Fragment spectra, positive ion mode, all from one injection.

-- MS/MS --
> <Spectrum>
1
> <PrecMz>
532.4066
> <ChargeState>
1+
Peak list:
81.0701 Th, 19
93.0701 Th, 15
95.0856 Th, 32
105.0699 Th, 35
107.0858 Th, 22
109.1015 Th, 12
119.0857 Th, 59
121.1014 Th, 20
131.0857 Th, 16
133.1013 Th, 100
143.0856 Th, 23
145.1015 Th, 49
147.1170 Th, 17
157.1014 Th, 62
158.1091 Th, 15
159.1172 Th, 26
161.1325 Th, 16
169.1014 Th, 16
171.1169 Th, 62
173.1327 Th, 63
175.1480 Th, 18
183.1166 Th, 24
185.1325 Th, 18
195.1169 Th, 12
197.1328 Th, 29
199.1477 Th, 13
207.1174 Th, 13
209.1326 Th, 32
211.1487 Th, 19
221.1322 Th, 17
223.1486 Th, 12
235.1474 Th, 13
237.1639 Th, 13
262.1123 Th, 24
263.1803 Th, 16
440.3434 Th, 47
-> Low-mass fragments fit 173.1327 C13H17+, 171.1169 C13H15+, 169.1014 C13H13+, 161.1325 C12H17+, 159.1172 C12H15+, 157.1014 C12H13+, 147.1170 C11H15+, 145.1015 C11H13+, 143.0856 C11H11+, 133.1013 C10H13+, 131.0857 C10H11+, 121.1014 C9H13+, 119.0857 C9H11+, 109.1015 C8H13+, 107.0858 C8H11+, 105.0699 C8H9+, 95.0856 C7H11+, 93.0701 C7H9+, 81.0701 C6H9+. Elutes at 392 s.

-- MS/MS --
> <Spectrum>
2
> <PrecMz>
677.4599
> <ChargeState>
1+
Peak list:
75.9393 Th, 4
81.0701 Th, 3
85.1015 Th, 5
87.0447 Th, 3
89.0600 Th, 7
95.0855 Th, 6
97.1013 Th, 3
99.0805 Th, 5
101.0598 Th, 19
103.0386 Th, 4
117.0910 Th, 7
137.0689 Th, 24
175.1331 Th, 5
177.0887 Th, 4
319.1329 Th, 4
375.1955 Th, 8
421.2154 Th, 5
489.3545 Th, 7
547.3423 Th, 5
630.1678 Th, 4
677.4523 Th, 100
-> Low-mass fragments fit 103.0386 C4H7O3+, 97.1013 C7H13+, 95.0855 C7H11+, 89.0600 C4H9O2+, 87.0447 C4H7O2+, 85.1015 C6H13+, 81.0701 C6H9+. Commonly read as 89.0600 (polyethylene glycol unit), though other structures fit. Elutes at 366 s.

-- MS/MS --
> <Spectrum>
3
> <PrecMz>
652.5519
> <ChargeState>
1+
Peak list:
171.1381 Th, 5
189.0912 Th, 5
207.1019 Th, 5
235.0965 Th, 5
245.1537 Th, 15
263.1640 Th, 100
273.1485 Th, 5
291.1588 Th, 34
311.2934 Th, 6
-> C39H74NO6+; most likely C39H70O6 as [M+NH4]+. No structure assigned. Elutes at 366 s.
Fragment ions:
- 311.2934 = C20H39O2+
- 291.1588 = C17H23O4+
- 273.1485 = C17H21O3+
- 263.1640 = C16H23O3+
- 245.1537 = C16H21O2+
- 235.0965 = C13H15O4+
- 207.1019 = C12H15O3+
- 189.0912 = C12H13O2+
- 171.1381 = C10H19O2+

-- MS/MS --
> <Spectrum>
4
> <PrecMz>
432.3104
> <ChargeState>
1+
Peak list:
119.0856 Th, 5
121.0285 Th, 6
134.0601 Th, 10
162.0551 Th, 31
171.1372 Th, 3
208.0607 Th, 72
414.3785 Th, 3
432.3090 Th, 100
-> C26H42NO4+; most likely C26H41NO4 as [M+H]+. No structure assigned. Elutes at 385 s.
Fragment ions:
- 432.3090 = C26H42NO4+ (precursor)
- 208.0607 = C10H10NO4+
- 171.1372 = C10H19O2+
- 162.0551 = C9H8NO2+
- 134.0601 = C8H8NO+
- 121.0285 = C7H5O2+
- 119.0856 = C9H11+

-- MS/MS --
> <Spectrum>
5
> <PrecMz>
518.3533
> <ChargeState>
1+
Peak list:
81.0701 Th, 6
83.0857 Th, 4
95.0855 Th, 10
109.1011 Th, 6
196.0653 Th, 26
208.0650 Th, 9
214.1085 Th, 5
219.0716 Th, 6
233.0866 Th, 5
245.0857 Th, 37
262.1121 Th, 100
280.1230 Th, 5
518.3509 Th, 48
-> Low-mass fragments fit 109.1011 C8H13+, 95.0855 C7H11+, 81.0701 C6H9+. Elutes at 380 s.

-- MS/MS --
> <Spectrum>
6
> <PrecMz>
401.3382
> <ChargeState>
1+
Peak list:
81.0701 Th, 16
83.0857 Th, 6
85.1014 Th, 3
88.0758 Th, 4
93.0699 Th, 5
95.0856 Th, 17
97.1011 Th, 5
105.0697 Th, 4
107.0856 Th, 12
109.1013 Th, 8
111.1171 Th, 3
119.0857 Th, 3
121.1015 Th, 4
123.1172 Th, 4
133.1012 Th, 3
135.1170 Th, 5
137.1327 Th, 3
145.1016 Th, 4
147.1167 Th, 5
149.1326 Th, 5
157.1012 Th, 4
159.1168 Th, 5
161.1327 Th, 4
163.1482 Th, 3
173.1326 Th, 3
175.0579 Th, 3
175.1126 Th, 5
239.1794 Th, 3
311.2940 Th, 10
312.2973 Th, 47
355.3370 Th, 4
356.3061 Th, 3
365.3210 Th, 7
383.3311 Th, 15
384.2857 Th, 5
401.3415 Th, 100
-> Low-mass fragments fit 173.1326 C13H17+, 163.1482 C12H19+, 161.1327 C12H17+, 159.1168 C12H15+, 157.1012 C12H13+, 149.1326 C11H17+, 147.1167 C11H15+, 145.1016 C11H13+, 137.1327 C10H17+, 135.1170 C10H15+, 133.1012 C10H13+, 123.1172 C9H15+, 121.1015 C9H13+, 119.0857 C9H11+, 111.1171 C8H15+, 109.1013 C8H13+, 107.0856 C8H11+, 105.0697 C8H9+, 97.1011 C7H13+, 95.0856 C7H11+, 93.0699 C7H9+, 88.0758 C4H10NO+, 85.1014 C6H13+, 83.0857 C6H11+, 81.0701 C6H9+. Elutes at 366 s.

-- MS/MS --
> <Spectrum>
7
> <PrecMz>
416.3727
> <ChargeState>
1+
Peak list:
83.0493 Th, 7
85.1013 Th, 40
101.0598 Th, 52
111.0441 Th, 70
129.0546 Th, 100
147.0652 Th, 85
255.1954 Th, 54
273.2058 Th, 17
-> C24H50NO4+; most likely C24H46O4 as [M+NH4]+. No structure assigned. Likely class: Fatty Acyls. Elutes at 372 s.
Fragment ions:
- 273.2058 = C15H29O4+ (loss of C9H21N)
- 147.0652 = C6H11O4+
- 129.0546 = C6H9O3+
- 111.0441 = C6H7O2+
- 101.0598 = C5H9O2+
- 85.1013 = C6H13+
- 83.0493 = C5H7O+
Structure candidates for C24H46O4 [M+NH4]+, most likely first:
- 0.10 bis(7-methyloctyl) hexanedioate, CC(C)CCCCCCOC(=O)CCCCC(=O)OCCCCCCC(C)C
- 0.04 dinonyl hexanedioate, CCCCCCCCCOC(=O)CCCCC(=O)OCCCCCCCCC
- 0.86 something else

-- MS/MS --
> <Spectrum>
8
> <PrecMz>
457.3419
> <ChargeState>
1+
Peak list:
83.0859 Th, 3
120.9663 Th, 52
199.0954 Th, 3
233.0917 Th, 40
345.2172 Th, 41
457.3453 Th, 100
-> Likely Tris(2-ethylhexyl)phosphate, CCCCC(CC)COP(=O)(OCC(CC)CCCC)OCC(CC)CCCC (C24H51O4P, [M+Na]+). Likely class: Organic phosphoric acids and derivatives. Elutes at 386 s.
Fragment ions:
- 457.3453 = C24H51NaO4P+ (precursor)
- 345.2172 = C16H35NaO4P+ (loss of C8H16)
- 233.0917 = C8H19NaO4P+
- 83.0859 = C6H11+
Structure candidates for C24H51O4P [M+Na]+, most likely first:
- 0.84 Tris(2-ethylhexyl)phosphate, CCCCC(CC)COP(=O)(OCC(CC)CCCC)OCC(CC)CCCC
- 0.05 trioctyl phosphate, CCCCCCCCOP(=O)(OCCCCCCCC)OCCCCCCCC
- 0.11 something else

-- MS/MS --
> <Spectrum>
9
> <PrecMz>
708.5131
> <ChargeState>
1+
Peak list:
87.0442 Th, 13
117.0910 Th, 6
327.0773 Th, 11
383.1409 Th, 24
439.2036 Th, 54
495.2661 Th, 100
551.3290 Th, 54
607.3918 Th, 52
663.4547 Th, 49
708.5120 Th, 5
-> Neutral losses: C2H7N to 663.4547. Low-mass fragments fit 87.0442 C4H7O2+. Ranked ion formulas (unconfirmed): C44H71NO4P+ (98% of fragment height). Elutes at 367 s.

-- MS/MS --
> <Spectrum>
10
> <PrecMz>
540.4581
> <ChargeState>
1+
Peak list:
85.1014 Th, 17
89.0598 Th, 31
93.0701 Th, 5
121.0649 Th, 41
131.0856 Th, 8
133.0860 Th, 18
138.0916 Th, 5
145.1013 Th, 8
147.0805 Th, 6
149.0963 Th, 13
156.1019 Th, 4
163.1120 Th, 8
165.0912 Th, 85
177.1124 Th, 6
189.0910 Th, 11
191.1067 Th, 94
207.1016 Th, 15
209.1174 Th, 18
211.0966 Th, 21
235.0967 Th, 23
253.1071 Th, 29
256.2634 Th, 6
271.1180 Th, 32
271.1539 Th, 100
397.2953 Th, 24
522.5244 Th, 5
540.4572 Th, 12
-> Low-mass fragments fit 149.0963 C10H13O+, 145.1013 C11H13+, 138.0916 C8H12NO+, 131.0856 C10H11+, 89.0598 C4H9O2+, 85.1014 C6H13+. Commonly read as 89.0598 (polyethylene glycol unit), though other structures fit. Elutes at 379 s.

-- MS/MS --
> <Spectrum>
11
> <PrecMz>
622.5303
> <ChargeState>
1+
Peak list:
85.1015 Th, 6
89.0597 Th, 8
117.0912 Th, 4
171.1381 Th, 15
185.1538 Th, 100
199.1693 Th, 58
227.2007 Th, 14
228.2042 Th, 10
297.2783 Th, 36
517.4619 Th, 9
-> Low-mass fragments fit 89.0597 C4H9O2+, 85.1015 C6H13+. Ranked ion formulas (unconfirmed): C40H68N3O2+ (86% of fragment height). Elutes at 389 s.

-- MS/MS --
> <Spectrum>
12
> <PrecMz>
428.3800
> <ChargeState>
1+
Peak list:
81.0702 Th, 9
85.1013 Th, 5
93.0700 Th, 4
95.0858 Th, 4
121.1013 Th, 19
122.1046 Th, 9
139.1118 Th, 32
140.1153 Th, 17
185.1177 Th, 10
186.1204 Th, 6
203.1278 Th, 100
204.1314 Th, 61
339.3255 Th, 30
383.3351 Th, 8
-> Low-mass fragments fit 121.1013 C9H13+, 81.0702 C6H9+. Elutes at 390 s.

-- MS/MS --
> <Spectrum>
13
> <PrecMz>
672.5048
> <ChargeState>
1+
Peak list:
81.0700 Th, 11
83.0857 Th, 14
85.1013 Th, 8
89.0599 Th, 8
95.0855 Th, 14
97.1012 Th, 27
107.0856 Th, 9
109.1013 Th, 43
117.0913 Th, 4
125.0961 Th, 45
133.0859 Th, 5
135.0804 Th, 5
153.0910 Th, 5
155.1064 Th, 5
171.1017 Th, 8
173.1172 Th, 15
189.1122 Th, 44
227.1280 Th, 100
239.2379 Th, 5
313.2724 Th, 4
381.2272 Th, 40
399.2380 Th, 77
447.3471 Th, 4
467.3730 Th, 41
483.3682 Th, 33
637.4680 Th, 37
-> Best ion formula, uncertain: C37H70NO9+. Elutes at 365 s.
Fragment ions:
- 637.4680 = C37H65O8+ (loss of H2O + NH3)
- 483.3682 = C28H51O6+ (loss of C9H19NO3)
- 467.3730 = C28H51O5+
- 399.2380 = C21H35O7+
- 313.2724 = C19H37O3+
- 239.2379 = C16H31O+
- 227.1280 = C12H19O4+
- 189.1122 = C9H17O4+
- 173.1172 = C9H17O3+
- 171.1017 = C9H15O3+
- 155.1064 = C9H15O2+
- 153.0910 = C9H13O2+
- 135.0804 = C9H11O+
- 125.0961 = C8H13O+
- 117.0913 = C6H13O2+
- 109.1013 = C8H13+
- 107.0856 = C8H11+
- 97.1012 = C7H13+
- 95.0855 = C7H11+
- 85.1013 = C6H13+
- 83.0857 = C6H11+
- 81.0700 = C6H9+

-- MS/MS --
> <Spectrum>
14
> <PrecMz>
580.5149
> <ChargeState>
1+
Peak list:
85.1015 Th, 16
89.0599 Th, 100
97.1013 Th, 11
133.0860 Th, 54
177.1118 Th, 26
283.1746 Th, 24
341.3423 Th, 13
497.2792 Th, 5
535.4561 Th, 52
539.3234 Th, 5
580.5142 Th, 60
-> C32H70NO7+; most likely C32H66O7 as [M+NH4]+. No structure assigned. Elutes at 376 s.
Fragment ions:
- 580.5142 = C32H70NO7+ (precursor)
- 535.4561 = C30H63O7+ (loss of C2H7N)
- 283.1746 = C12H27O7+
- 97.1013 = C7H13+
- 85.1015 = C6H13+
Structure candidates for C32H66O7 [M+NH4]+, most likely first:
- 0.16 CCCCCCCCCCCCCCCCCCCCOCCOCCOCCOCCOCCOCCO (in silico)
- 0.03 CCCCCCCCCCCCCCCCCCOCCOCCOCCOCCOCCOCCOCC
- 0.81 something else

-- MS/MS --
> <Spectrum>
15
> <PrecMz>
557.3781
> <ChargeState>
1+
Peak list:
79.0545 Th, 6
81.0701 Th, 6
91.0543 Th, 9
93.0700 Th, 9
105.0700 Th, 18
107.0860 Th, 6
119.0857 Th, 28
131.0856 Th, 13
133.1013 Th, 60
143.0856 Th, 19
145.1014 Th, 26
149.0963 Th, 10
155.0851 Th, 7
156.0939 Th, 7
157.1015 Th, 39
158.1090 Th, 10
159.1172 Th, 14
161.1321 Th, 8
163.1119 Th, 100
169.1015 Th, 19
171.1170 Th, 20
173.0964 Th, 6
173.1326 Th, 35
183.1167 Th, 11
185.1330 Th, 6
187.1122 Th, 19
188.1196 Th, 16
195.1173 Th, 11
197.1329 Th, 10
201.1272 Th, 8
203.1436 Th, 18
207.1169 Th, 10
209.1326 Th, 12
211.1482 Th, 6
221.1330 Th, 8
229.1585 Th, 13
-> Ranked ion formulas (unconfirmed): C41H49O+ (100% of fragment height). Top candidate: [M+H]+ of C41H48O. If C41H49O+: assigned ions: 229.1585 C16H21O+, 221.1330 C17H17+, 211.1482 C16H19+, 209.1326 C16H17+, 207.1169 C16H15+, 203.1436 C14H19O+, 201.1272 C14H17O+, 197.1329 C15H17+, 195.1173 C15H15+, 187.1122 C13H15O+, 185.1330 C14H17+, 183.1167 C14H15+, 173.1326 C13H17+, 173.0964 C12H13O+, 171.1170 C13H15+, 169.1015 C13H13+, 163.1119 C11H15O+, 161.1321 C12H17+, 159.1172 C12H15+, 157.1015 C12H13+, 155.0851 C12H11+, 149.0963 C10H13O+, 145.1014 C11H13+, 143.0856 C11H11+, 133.1013 C10H13+, 131.0856 C10H11+, 119.0857 C9H11+, 107.0860 C8H11+, 105.0700 C8H9+, 93.0700 C7H9+, 91.0543 C7H7+, 81.0701 C6H9+, 79.0545 C6H7+. Elutes at 391 s.

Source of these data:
Organism: Amycolatopsis
Acquired on: Q-Exactive
Study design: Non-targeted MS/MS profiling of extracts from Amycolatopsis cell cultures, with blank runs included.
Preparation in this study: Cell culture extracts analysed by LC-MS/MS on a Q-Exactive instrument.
Method: Q-Exactive LC-MS/MS
Material: cell culture extract
Dataset: Amycolatopsis Extracts
MassIVE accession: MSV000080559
